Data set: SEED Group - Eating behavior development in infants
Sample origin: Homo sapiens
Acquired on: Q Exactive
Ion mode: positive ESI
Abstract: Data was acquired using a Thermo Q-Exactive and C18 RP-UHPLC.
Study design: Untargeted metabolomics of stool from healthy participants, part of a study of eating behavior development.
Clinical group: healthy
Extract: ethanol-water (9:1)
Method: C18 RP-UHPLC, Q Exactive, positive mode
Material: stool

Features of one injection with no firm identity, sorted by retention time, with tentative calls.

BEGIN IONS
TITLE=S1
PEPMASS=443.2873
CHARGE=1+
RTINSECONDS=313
81.070 1 C6H9+
95.086 1 C7H11+
109.101 1 C8H13+
149.096 1 C10H13O+
151.075 11 C9H11O2+
153.100 2 C6H14N2NaO+
191.107 4 C12H15O2+
235.105 2 C10H16N2NaO3+
425.280 1
443.288 100 precursor
END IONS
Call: Likely formula C24H40N2O4 ([M+Na]+, ion C24H40N2NaO4+). Another ion of the same compound would help confirm this.

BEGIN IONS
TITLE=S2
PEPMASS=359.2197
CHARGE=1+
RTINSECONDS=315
79.054 27 C6H7+
81.070 43 C6H9+
93.070 37 C7H9+
95.085 35 C7H11+
105.070 27 C8H9+
107.085 33 C8H11+
109.101 27 C8H13+
119.085 30 C9H11+
171.138 40 C10H19O2+ (C10H13NaO2 lost)
359.219 100 precursor
END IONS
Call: Tentative composition C20H32NaO4+. This scan alone may not settle the call.
Ranked candidates for C20H32O4 [M+Na]+: Prostaglandin A1, CCCCCC(O)C=CC1C=CC(=O)C1CCCCCCC(=O)O (0.17); PGB1, CCCCCC(O)C=CC1=C(CCCCCCC(=O)O)C(=O)CC1 (0.06); 11-deoxy Prostaglandin E2, CCCCCC(O)C=CC1CCC(=O)C1CC=CCCCC(=O)O (0.04); none of these (0.73)

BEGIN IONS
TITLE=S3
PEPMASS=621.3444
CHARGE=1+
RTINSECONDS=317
71.086 22 C5H11+
85.101 22 C6H13+
89.060 63 C4H9O2+
133.086 27 C6H13O3+
143.034 50 C6H7O4+
145.049 33 C6H9O4+
225.006 34
335.219 100 C18H32NaO4+
336.222 28
621.344 85 precursor
END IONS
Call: Likely formula C28H54O13 ([M+Na]+, ion C28H54NaO13+). This scan alone may not settle the call.
Ranked candidates for C28H54O13 [M+Na]+: CCCCCCCC(=O)OCCOCCOCCOCCOCCOCCOCCOCCOCCOCC(=O)O (0.39); CCCCC(CC)C(=O)OCCOCCOCCOCCOCCOCCOCCOCCOCCOCC(=O)O (0.06); none of these (0.55)

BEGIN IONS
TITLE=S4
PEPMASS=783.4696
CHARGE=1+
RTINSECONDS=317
89.059 2 C4H9O2+
95.085 2 C7H11+
119.085 2 C9H11+
145.101 2 C11H13+
337.251 2
355.263 18 C24H35O2+
356.266 2
357.279 10 C24H37O2+
373.274 9 C24H37O3+
783.470 100 precursor
END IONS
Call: Tentatively CCCCCCCC(=O)OCCOCCOCCOCCOCCOCCOCCOCCOCCOCCOCCOCCOCCOCCO (C36H72O16, [M+Na]+). Another ion of the same compound would help confirm this.

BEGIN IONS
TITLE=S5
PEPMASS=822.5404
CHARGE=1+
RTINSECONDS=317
57.070 4 C4H9+ from *CCCC
87.044 4
89.060 22 C4H9O2+ from *CCOCCO
109.101 1
117.091 1
133.086 12 C6H13O3+ from *CCOCCOCCO
171.138 100 C10H19O2+ from *CCOC(=O)CCCCCCC
172.141 4
177.112 3
215.164 2
END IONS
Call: Likely CCCCCCCC(=O)OCCOCCOCCOCCOCCOCCOCCOCCOCCOCCOCCOCCOCCOCCOCCO (C38H76O17, [M+NH4]+). Likely class: Fatty Acyls.
Ranked candidates for C38H76O17 [M+NH4]+: CCCCCCCC(=O)OCCOCCOCCOCCOCCOCCOCCOCCOCCOCCOCCOCCOCCOCCOCCO (0.73); CCCCC(CC)C(=O)OCCOCCOCCOCCOCCOCCOCCOCCOCCOCCOCCOCCOCCOCCOCCO (0.04); none of these (0.23)

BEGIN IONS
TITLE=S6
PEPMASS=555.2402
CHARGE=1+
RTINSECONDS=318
67.054 17 C5H7+
79.054 14 C6H7+
91.054 14 C7H7+
117.070 37 C9H9+
131.085 51 C10H11+
145.101 39 C11H13+
173.132 100 C13H17+
435.197 16 C21H32NaO8+ (C4H8O4 lost)
495.219 31 C23H36NaO10+ (C2H4O2 lost)
555.240 41 precursor
END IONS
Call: Likely formula C25H40O12 ([M+Na]+, ion C25H40NaO12+). Another ion of the same compound would help confirm this.

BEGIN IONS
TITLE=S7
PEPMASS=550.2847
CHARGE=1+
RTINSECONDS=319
67.054 8 C5H7+
79.054 7 C6H7+
91.054 7 C7H7+
93.070 6 C7H9+
117.070 21 C9H9+
119.085 7 C9H11+
131.085 30 C10H11+
145.101 23 C11H13+
173.132 100 C13H17+
233.153 9 C15H21O2+
END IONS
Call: Likely formula C25H40O12 ([M+NH4]+, ion C25H44NO12+).

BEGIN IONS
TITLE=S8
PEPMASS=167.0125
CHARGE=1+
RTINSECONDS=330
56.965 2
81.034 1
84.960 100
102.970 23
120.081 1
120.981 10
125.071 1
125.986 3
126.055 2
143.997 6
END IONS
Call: Probably not a sample metabolite as such: calcium adduct ion, CaC5H7N2O2+.

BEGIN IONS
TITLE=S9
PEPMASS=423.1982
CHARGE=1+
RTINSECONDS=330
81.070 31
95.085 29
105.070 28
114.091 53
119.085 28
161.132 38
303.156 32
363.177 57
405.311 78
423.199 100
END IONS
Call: Precursor loses C2H4O2 to 363.177. Fragments with one fitting formula: 161.132 C12H17+, 119.085 C9H11+, 114.091 C6H12NO+, 105.070 C8H9+, 95.085 C7H11+, 81.070 C6H9+.

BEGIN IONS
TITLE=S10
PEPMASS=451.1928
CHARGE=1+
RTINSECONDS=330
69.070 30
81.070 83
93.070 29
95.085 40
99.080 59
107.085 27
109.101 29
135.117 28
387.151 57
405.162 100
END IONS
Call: Fragments with one fitting formula: 135.117 C10H15+, 109.101 C8H13+, 107.085 C8H11+, 99.080 C6H11O+, 95.085 C7H11+, 93.070 C7H9+, 81.070 C6H9+, 69.070 C5H9+.

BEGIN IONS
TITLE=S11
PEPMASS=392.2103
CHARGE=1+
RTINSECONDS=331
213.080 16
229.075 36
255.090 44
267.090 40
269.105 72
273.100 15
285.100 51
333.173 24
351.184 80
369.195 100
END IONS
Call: Probably not a sample metabolite as such: iron adduct ion, FeC18H37N2O2Na+.

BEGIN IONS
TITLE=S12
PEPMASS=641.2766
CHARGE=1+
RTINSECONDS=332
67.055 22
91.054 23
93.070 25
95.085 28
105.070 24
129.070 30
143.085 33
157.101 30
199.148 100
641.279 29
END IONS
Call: Fragments with one fitting formula: 157.101 C12H13+, 143.085 C11H11+, 129.070 C10H9+, 105.070 C8H9+, 95.085 C7H11+, 93.070 C7H9+, 91.054 C7H7+, 67.055 C5H7+. Commonly read as 91.054 (benzyl or tropylium), though other structures fit. Formula candidates: C26H45N2O16+ 0.21; C31H45O14+ 0.16.

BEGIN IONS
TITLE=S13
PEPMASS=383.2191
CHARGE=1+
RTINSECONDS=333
72.081 3
81.070 4 C6H9+ from *C(C)CC#CC
93.070 2 C7H9+
95.085 3 C7H11+
107.085 2 C8H11+
109.101 2 C8H13+
171.138 3 C10H19O2+
365.209 35 C22H30NaO3+ (H2O lost)
366.212 5
383.219 100 precursor
END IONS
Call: Likely Iloprost, CC#CCC(C)C(O)C=CC1C(O)CC2CC(=CCCCC(=O)O)CC21 (C22H32O4, [M+Na]+).
Ranked candidates for C22H32O4 [M+Na]+: Iloprost, CC#CCC(C)C(O)C=CC1C(O)CC2CC(=CCCCC(=O)O)CC21 (0.78); CC(O)(C#CC1C(O)CCC2C(=CCCC(=O)O)CC21)C1CCCCC1 (0.07); O=C(O)CCCC=C1CC2C1CCC(O)C2C#CCC1(O)CCCCC1 (0.04); none of these (0.11)

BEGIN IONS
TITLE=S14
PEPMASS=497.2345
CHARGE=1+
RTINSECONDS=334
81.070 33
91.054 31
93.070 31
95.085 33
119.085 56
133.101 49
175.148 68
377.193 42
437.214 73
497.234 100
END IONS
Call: Precursor loses C2H4O2 to 437.214. Fragments with one fitting formula: 133.101 C10H13+, 119.085 C9H11+, 95.085 C7H11+, 93.070 C7H9+, 91.054 C7H7+, 81.070 C6H9+. Commonly read as 91.054 (benzyl or tropylium), though other structures fit. Formula candidates: C20H37N2O12+ 0.20; C23H38NaO10+ 0.09.

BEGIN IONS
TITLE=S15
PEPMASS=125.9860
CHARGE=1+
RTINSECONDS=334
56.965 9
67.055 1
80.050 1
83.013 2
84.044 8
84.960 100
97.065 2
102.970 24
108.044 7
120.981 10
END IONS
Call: Probably not a sample metabolite as such: calcium adduct ion, CaC3H4NO2+.

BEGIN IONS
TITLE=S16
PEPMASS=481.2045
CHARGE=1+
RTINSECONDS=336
81.070 40 C6H9+
95.085 33 C7H11+
109.101 33 C8H13+
119.085 28 C9H11+
133.101 73 C10H13+
147.117 32 C11H15+
175.112 100 C12H15O+
269.211 68 C16H29O3+
421.179 65
481.203 75 precursor
END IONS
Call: Likely formula C22H34O10 ([M+Na]+, ion C22H34NaO10+).

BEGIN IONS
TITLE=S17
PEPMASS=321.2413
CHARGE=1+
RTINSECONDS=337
80.050 100
81.070 82 C6H9+
93.070 52 C7H9+
95.085 77 C7H11+
107.085 50 C8H11+
109.101 56 C8H13+
121.101 56 C9H13+
171.138 51 C10H19O2+ (C10H14O lost)
303.231 85 C20H31O2+ (H2O lost)
321.241 62 precursor
END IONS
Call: Ion formula C20H33O3+; adduct and structure open.

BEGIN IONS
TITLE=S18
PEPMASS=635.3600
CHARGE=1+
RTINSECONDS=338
95.085 9 C7H11+
119.085 9 C9H11+
131.086 9 C10H11+
143.085 13 C11H11+
145.101 8 C11H13+
157.101 12 C12H13+
159.117 8 C12H15+
199.148 37 C15H19+
259.169 14 C17H23O2+
635.360 100 precursor
END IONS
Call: Likely formula C29H56O13 ([M+Na]+, ion C29H56NaO13+). Another ion of the same compound would help confirm this.

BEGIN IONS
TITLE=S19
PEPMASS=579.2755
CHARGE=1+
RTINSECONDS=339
81.070 55 C6H9+
95.085 53 C7H11+
119.086 69 C9H11+
131.085 52 C10H11+
145.101 61 C11H13+
159.117 63 C12H15+
165.091 71 C10H13O2+
201.164 100 C15H21+
519.257 70 C26H40NaO9+ (C2H4O2 lost)
579.276 98 precursor
END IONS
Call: Tentative composition C28H44NaO11+.

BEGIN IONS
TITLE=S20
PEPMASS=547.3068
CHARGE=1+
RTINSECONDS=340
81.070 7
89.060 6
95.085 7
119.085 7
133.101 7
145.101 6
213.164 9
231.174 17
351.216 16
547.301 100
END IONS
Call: Fragments with one fitting formula: 145.101 C11H13+, 133.101 C10H13+, 119.085 C9H11+, 95.085 C7H11+, 89.060 C4H9O2+, 81.070 C6H9+. Commonly read as 89.060 (polyethylene glycol unit), though other structures fit.

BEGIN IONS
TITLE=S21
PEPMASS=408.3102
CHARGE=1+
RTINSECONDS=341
159.117 6 C12H15+
213.164 9 C16H21+ (C8H21NO4 lost)
319.241 10 C24H31+ (H11NO4 lost)
337.252 45 C24H33O+ (H9NO3 lost)
338.255 7
355.263 100 C24H35O2+ (2 H2O + NH3 lost)
356.266 16
373.273 35 C24H37O3+ (H2O + NH3 lost)
374.277 5
408.310 6 precursor
END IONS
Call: Tentatively 7alpha-hydroxy-3-oxo-5beta-cholan-24-oate, CC(CCC(=O)O)C1CCC2C3C(O)CC4CC(=O)CCC4(C)C3CCC12C or a related isomer (C24H38O4, [M+NH4]+). Likely class: Steroids and steroid derivatives.
Ranked candidates for C24H38O4 [M+NH4]+: Apocholic acid, CC(CCC(=O)O)C1CCC2=C3CCC4CC(O)CCC4(C)C3CC(O)C21C (0.30); 7alpha-hydroxy-3-oxo-5beta-cholan-24-oate, CC(CCC(=O)O)C1CCC2C3C(O)CC4CC(=O)CCC4(C)C3CCC12C (0.12); none of these (0.58)

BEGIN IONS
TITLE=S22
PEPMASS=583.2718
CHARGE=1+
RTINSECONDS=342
119.085 45 C9H11+
131.085 53 C10H11+
145.101 55 C11H13+
159.117 56 C12H15+
201.164 100 C15H21+
343.188 46 C19H28NaO4+
403.208 55 C21H32NaO6+ (C6H12O6 lost)
463.227 57
523.249 69 C25H40NaO10+ (C2H4O2 lost)
583.269 83 precursor
END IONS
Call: Likely formula C27H44O12 ([M+Na]+, ion C27H44NaO12+). Another ion of the same compound would help confirm this.

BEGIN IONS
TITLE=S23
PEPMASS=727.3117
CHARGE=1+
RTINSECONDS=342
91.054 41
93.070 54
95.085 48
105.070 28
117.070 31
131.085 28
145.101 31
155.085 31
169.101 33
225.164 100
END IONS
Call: Formula candidates: C30H51N2O18+ 0.74; C42H47O11+ 0.21. If C30H51N2O18+: assigned ions: 225.164 C17H21+, 169.101 C13H13+, 155.085 C12H11+, 145.101 C11H13+, 131.085 C10H11+, 117.070 C9H9+, 105.070 C8H9+, 95.085 C7H11+, 93.070 C7H9+, 91.054 C7H7+.

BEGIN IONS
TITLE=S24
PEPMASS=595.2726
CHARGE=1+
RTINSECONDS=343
81.070 22 C6H9+
89.060 22 C4H9O2+
93.070 30 C7H9+
105.070 23 C8H9+
119.085 34 C9H11+
355.188 35 C20H28NaO4+
415.208 40 C22H32NaO6+ (C6H12O6 lost)
475.230 31 C24H36NaO8+ (C4H8O4 lost)
535.249 50 C26H40NaO10+ (C2H4O2 lost)
595.271 100 precursor
END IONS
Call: Tentative composition C28H44NaO12+. Another ion of the same compound would help confirm this.

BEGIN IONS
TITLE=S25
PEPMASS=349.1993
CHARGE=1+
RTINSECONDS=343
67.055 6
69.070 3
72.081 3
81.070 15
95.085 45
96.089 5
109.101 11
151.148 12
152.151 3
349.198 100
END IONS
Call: Fragments with one fitting formula: 151.148 C11H19+, 109.101 C8H13+, 95.085 C7H11+, 81.070 C6H9+, 72.081 C4H10N+, 69.070 C5H9+, 67.055 C5H7+. Formula candidates: C20H29O5+ 0.32.

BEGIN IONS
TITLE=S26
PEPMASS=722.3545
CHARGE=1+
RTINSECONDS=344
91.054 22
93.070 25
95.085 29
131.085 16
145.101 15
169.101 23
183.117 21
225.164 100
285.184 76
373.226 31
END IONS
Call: Fragments with one fitting formula: 169.101 C13H13+, 145.101 C11H13+, 131.085 C10H11+, 95.085 C7H11+, 93.070 C7H9+, 91.054 C7H7+. Commonly read as 91.054 (benzyl or tropylium), though other structures fit. Formula candidates: C33H56NO16+ 0.12.

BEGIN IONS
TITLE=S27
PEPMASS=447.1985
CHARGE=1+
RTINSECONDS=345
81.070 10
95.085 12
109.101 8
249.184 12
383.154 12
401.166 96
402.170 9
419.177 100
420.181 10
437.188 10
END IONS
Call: Fragments with one fitting formula: 109.101 C8H13+, 95.085 C7H11+, 81.070 C6H9+.

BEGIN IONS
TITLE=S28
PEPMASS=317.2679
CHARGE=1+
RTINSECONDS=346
69.070 86 C5H9+
81.070 60 C6H9+
83.086 85 C6H11+
95.085 56 C7H11+
97.101 100 C7H13+
109.101 38 C8H13+
111.117 41 C8H15+
133.101 35 C10H13+ (C8H24O4 lost)
245.226 51 C18H29+ (H8O4 lost)
263.236 38 C18H31O+ (3 H2O lost)
END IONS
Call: [M+H]+ of C18H36O4; probably 9,10-Dihydroxystearic acid, CCCCCCCCC(O)C(O)CCCCCCCC(=O)O or a near isomer.

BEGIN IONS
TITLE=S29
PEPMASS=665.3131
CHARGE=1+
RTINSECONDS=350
81.070 53 C6H9+
93.070 56 C7H9+
95.085 55 C7H11+
119.085 62 C9H11+
131.085 57 C10H11+
133.101 57 C10H13+
145.101 61 C11H13+
171.117 62 C13H15+
227.180 100 C17H23+
665.315 63 precursor
END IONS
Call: Likely formula C32H50O13 ([M+Na]+, ion C32H50NaO13+). Another ion of the same compound would help confirm this.

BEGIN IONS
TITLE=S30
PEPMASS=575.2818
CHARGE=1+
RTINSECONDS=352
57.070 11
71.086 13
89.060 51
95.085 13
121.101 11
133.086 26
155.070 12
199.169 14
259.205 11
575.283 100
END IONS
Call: Fragments with one fitting formula: 121.101 C9H13+, 95.085 C7H11+, 89.060 C4H9O2+, 71.086 C5H11+, 57.070 C4H9+. Commonly read as 89.060 (polyethylene glycol unit), though other structures fit. Formula candidates: C24H48O13P+ 0.26; C31H43O10+ 0.13; C26H43N2O12+ 0.12.
